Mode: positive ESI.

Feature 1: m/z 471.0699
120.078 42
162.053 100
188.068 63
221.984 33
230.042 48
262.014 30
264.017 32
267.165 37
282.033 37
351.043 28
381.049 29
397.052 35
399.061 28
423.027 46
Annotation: Ranked ion formulas (unconfirmed): C18H19N2O11S+ (91% of fragment height). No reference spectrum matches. Retention 1.7 min.

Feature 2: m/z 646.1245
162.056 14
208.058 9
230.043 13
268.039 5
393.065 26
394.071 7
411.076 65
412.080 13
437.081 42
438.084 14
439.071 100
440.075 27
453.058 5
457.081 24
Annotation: Ranked ion formulas (unconfirmed): C29H28NO14S+ (100% of fragment height). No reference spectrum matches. Retention 1.7 min.

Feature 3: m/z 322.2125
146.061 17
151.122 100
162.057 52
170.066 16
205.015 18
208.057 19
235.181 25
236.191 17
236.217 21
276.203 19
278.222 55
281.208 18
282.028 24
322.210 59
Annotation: Best ion formula, uncertain: C17H28N3O3+. This scan alone may not settle the call. Some main peaks are unassigned, so the spectrum may be mixed. Retention 1.8 min.

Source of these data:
Organism: Mus musculus
Mass spectrometer: maXis
Sample metadata: time: day after treatment: d13; method: C18 reverse phase, positive ESI LC-MS/MS; treatment stage: Post-treatment; treatment: pHMO in drinking water; material: feces
